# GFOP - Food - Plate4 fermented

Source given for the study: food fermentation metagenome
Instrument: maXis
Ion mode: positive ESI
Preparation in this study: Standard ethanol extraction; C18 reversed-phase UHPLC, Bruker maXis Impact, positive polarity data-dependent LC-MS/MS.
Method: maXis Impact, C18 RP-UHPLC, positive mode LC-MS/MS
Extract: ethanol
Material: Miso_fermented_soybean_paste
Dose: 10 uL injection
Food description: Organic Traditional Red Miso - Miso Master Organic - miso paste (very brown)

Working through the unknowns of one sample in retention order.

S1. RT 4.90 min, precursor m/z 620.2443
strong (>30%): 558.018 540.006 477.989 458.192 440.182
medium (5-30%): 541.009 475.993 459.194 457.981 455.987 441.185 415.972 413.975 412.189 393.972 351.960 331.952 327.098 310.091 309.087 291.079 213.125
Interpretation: Precursor loses C6H10O5 to 458.192, C6H12O6 to 440.182.

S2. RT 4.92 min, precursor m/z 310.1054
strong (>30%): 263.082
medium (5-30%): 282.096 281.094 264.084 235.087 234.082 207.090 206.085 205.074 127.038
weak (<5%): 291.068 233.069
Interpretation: Tentative composition C16H17NNaO4+. This ion alone may not settle the call. Some main peaks are unassigned, so the spectrum may be mixed.

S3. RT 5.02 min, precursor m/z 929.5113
strong (>30%): 457.368 [C30H49O3+] 440.362 439.358 [C30H47O2+] 421.346
medium (5-30%): 615.390 [C36H55O8+] 597.377 458.372 422.350 409.346 [C29H45O+] 381.315 [C27H41O+] 233.191 [C16H25O+] 219.174 [C15H23O+] 215.179 207.174 [C14H23O+] 205.160 [C14H21O+] 201.164 [C15H21+] 189.164 [C14H21+] 159.030 [C6H7O5+] 149.133 [C11H17+] 147.065 [C6H11O4+] 141.018 [C6H5O4+] 129.056 [C6H9O3+]
Interpretation: C47H77O18+; most likely C47H76O18 as [M+H]+. No structure assigned. Likely class: Prenol lipids. Confidence 0.98.
Candidates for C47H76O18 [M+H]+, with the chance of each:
  CC1OC(OC2C(OC3C(OC4CCC5(C)C(CCC6(C)C5CC=C5C7CC(C)(CO)CC(O)C7(C)CCC56C)C4(C)CO)OC(C(=O)O)C(O)C3O)OCC(O)C2O)C(O)C(O)C1O: 28%
  CC1OC(OC2C(OC3C(OC4CCC5(C)C(CCC6(C)C5CC=C5C7CC(C)(C)C(O)C(O)C7(C)CCC56C)C4(C)CO)OC(C(=O)O)C(O)C3O)OCC(O)C2O)C(O)C(O)C1O: 3%
  none of these: 69%

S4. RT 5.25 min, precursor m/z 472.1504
strong (>30%): 309.088 [C17H13N2O4+] 281.092 [C16H13N2O3+] 263.082 [C16H11N2O2+]
medium (5-30%): 472.150 [C26H22N3O6+ precursor] 440.180 327.099 [C17H15N2O5+] 310.091 299.103 [C16H15N2O4+] 291.078 [C17H11N2O3+] 283.061 [C16H11O5+] 282.096 264.085
weak (<5%): 441.185 426.146 328.101 292.081 251.083 235.086 206.083
Interpretation: C26H22N3O6+; most likely C26H21N3O6 as [M+H]+. No structure assigned. Confidence 0.89.
Candidates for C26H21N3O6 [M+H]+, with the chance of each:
  O=C(NC(Cc1ccc(O)cc1)C(=O)O)c1cc2c([nH]c3ccccc32)c(-c2ccc(CO)o2)n1 (in silico): 21%
  none of these: 79%

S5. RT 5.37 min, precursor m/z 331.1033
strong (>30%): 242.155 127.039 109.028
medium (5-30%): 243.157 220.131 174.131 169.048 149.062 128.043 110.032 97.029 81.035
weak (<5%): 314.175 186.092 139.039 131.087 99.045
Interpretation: Small ions: 127.039 C6H7O3+, 109.028 C6H5O2+, 97.029 C5H5O2+.

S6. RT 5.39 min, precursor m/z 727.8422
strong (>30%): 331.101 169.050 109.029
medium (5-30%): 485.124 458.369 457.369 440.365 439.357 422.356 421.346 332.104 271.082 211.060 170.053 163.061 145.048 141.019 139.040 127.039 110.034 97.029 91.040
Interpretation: Small ions: 169.050 C8H9O4+, 163.061 C6H11O5+, 141.019 C6H5O4+, 139.040 C7H7O3+, 127.039 C6H7O3+, 109.029 C6H5O2+.

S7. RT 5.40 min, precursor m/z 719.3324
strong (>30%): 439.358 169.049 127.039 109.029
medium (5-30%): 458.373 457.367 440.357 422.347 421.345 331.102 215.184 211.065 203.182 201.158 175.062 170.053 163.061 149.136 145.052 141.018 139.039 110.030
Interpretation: Small ions: 163.061 C6H11O5+, 127.039 C6H7O3+, 109.029 C6H5O2+. Commonly read as 163.061 (hexose oxonium), though other structures fit.

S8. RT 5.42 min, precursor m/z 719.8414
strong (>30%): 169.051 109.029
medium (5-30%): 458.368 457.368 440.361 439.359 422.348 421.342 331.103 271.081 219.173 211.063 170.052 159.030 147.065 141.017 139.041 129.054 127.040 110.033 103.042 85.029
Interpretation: Small ions: 109.029 C6H5O2+.
